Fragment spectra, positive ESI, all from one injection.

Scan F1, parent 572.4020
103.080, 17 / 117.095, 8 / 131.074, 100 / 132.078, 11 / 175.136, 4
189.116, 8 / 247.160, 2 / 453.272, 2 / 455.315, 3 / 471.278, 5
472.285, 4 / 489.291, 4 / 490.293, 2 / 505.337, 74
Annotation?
Composition C27H58NO11+; not identified further. This scan alone may not settle the call. Eluted at 330 s.

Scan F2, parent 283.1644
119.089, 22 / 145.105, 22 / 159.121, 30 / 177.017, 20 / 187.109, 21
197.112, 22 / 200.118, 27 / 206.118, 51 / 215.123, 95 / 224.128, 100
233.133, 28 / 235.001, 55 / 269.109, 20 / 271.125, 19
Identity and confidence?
No confident formula. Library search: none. Eluted at 307 s.

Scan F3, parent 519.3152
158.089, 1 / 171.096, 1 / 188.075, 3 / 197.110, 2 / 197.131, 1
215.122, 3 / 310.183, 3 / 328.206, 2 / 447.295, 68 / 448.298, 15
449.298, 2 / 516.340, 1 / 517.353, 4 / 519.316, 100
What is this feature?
Tentative composition C24H48NaO10+. Another ion of the same compound would help confirm this. Eluted at 308 s.

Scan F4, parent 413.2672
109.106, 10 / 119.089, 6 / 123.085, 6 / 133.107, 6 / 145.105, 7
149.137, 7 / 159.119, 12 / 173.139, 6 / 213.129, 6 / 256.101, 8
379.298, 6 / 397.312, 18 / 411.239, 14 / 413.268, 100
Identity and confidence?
Tentative composition C24H38NaO4+. This scan alone may not settle the call. Eluted at 287 s.

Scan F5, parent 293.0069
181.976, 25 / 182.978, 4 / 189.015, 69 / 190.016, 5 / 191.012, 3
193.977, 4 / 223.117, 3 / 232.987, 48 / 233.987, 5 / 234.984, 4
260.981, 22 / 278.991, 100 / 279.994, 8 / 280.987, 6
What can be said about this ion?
Precursor loses CH4O to 260.981, C2H4O2 to 232.987. No confident formula. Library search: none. Eluted at 291 s.

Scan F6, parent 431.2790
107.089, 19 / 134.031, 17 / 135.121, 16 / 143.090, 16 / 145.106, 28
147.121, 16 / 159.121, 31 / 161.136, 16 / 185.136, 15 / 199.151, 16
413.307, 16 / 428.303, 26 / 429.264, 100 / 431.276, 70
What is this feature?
No confident formula. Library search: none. Eluted at 314 s.

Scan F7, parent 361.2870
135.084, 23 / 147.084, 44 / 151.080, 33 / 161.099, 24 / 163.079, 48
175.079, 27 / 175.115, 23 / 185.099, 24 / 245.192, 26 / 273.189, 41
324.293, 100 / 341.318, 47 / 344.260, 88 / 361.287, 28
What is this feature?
Composition C22H37N2O2+; not identified further. This scan alone may not settle the call. Some main peaks are unassigned, so the spectrum may be mixed. Eluted at 307 s.

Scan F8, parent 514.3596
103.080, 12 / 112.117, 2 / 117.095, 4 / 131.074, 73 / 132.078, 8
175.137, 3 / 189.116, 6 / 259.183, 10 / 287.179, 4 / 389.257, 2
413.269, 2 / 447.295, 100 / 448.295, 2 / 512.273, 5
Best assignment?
Tentative composition C24H52NO10+. This scan alone may not settle the call. Eluted at 310 s.

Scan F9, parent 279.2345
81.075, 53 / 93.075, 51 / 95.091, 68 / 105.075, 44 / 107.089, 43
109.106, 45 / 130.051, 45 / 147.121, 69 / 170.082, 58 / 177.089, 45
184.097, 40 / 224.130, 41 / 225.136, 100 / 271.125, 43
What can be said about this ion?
No confident formula. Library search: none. Eluted at 350 s.

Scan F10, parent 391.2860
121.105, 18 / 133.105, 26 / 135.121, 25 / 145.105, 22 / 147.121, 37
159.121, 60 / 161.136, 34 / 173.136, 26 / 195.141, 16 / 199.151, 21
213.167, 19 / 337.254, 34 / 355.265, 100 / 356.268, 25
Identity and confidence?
Composition C24H39O4+; not identified further. This scan alone may not settle the call. Some main peaks are unassigned, so the spectrum may be mixed. Eluted at 302 s.

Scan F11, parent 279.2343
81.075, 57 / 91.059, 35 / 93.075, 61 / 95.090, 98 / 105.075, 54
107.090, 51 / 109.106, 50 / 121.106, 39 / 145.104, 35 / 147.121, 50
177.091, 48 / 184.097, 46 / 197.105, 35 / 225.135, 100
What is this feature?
Tentative composition C18H31O2+. Another ion of the same compound would help confirm this. Some main peaks are unassigned, so the spectrum may be mixed. Eluted at 347 s.

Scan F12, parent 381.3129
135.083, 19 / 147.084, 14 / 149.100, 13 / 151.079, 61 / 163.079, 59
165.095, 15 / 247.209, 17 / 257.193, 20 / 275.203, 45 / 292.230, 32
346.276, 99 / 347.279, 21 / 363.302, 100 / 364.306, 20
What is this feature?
Tentative composition C22H41N2O3+. This scan alone may not settle the call. Eluted at 318 s.

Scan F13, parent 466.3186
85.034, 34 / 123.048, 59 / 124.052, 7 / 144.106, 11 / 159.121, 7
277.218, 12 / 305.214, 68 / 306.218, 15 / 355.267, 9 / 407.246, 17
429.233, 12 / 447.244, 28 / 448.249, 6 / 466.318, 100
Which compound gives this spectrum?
Composition C26H44NO6+; not identified further. Eluted at 315 s.

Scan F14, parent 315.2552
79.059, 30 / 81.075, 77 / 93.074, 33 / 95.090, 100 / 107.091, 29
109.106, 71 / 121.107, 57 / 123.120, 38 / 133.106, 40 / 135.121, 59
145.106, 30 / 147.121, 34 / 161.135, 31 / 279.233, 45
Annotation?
C18H35O4+; most likely C18H34O4 as [M+H]+. No structure assigned. Some main peaks are unassigned, so the spectrum may be mixed. Eluted at 348 s.

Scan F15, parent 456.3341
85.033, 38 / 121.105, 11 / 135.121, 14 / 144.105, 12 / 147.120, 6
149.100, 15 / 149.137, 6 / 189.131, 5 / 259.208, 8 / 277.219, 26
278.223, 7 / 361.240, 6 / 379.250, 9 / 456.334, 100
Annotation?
Tentative composition C25H46NO6+. Eluted at 336 s.

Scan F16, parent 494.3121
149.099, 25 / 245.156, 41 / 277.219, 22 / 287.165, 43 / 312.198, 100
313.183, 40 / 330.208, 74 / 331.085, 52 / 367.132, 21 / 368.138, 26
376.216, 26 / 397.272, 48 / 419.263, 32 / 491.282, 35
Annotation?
Tentative composition C27H44NO7+. This spectrum alone may not be enough to confirm it. Eluted at 286 s.

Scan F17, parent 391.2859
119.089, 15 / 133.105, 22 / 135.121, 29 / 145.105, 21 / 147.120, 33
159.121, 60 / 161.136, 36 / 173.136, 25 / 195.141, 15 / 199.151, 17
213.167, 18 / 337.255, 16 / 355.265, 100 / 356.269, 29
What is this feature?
Composition C24H39O4+; not identified further. This scan alone may not settle the call. Some main peaks are unassigned, so the spectrum may be mixed. Eluted at 300 s.

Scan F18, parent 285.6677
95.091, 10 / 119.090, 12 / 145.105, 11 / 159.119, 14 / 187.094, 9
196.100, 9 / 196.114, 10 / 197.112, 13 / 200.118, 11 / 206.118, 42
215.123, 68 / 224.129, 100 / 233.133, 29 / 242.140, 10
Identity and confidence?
No confident formula. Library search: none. Eluted at 315 s.

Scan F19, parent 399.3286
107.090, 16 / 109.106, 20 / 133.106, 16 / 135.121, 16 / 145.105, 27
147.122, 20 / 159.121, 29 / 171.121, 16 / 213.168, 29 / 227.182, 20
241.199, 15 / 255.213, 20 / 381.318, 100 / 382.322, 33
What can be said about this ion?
Composition C27H43O2+; not identified further. This scan alone may not settle the call. Some main peaks are unassigned, so the spectrum may be mixed. Eluted at 297 s.

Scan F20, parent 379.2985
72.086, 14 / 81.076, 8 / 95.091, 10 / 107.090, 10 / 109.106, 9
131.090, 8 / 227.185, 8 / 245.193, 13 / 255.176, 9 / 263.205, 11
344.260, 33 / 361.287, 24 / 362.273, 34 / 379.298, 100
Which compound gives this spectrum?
Composition C22H39N2O3+; not identified further. This scan alone may not settle the call. Eluted at 299 s.

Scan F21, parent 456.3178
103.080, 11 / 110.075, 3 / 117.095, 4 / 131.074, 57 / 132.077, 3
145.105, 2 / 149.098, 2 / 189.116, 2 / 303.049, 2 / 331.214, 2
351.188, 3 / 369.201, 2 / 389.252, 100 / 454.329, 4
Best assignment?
Tentative composition C21H46NO9+. This scan alone may not settle the call. Eluted at 290 s.

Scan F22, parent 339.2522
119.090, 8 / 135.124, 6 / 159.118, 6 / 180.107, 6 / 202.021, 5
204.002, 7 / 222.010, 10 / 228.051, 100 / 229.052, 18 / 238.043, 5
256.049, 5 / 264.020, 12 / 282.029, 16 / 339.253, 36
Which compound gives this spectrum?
Composition C18H36NaO4+; not identified further. Another ion of the same compound would help confirm this. Some main peaks are unassigned, so the spectrum may be mixed. Eluted at 338 s.

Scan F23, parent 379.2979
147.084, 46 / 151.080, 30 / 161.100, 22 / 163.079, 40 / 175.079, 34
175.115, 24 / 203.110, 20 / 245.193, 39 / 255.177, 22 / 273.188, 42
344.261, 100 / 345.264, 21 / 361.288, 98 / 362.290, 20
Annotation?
Tentative composition C22H39N2O3+. This scan alone may not settle the call. Some main peaks are unassigned, so the spectrum may be mixed. Eluted at 303 s.

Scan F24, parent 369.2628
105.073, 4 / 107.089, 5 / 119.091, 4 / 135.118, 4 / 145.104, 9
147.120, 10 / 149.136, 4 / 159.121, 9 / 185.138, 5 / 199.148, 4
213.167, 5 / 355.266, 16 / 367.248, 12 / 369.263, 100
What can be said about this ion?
No confident formula. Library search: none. Eluted at 333 s.

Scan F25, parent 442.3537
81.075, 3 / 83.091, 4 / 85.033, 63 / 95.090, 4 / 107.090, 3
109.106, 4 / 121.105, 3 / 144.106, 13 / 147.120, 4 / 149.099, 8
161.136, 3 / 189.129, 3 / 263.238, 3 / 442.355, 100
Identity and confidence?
Tentative composition C25H48NO5+. This scan alone may not settle the call. Eluted at 344 s.

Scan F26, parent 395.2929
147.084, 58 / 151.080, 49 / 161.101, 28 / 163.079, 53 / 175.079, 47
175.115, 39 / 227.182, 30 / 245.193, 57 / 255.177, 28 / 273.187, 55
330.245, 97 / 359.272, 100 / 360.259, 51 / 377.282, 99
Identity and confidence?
Precursor loses H2O + NH3 to 360.259. No confident formula. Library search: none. Eluted at 298 s.

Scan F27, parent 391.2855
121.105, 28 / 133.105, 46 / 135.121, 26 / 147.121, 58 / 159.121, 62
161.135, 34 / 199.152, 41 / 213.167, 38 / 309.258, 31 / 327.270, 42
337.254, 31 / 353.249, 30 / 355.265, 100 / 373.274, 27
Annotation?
Composition C24H39O4+; not identified further. This scan alone may not settle the call. Eluted at 342 s.

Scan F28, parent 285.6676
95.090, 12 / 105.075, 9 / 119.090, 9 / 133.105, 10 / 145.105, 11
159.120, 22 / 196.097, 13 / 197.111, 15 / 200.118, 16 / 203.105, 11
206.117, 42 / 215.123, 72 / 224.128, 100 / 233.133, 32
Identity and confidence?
No confident formula. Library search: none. Eluted at 309 s.

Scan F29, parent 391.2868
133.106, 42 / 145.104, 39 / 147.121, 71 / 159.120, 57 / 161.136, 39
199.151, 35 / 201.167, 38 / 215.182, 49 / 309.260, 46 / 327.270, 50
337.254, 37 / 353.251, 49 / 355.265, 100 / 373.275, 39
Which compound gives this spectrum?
Composition C24H39O4+; not identified further. This scan alone may not settle the call. Eluted at 340 s.

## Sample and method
Sample origin: Mus musculus
MS platform: impact
Preparation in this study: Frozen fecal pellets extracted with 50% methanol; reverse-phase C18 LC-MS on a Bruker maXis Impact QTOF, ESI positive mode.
Time: day 14 post-infection
Method: LC-MS C18 positive ESI, maXis Impact
Material: feces
Treatment: Trypanosoma cruzi infection (CL+Luc)
Latitude and longitude as deposited: 32.84 N, 117.26 W
Extract: 50% methanol
Infection phase: post
Health: Chagas disease (infected)
Keywords: Chagas, fecal, Trypanosoma cruzi
Accession: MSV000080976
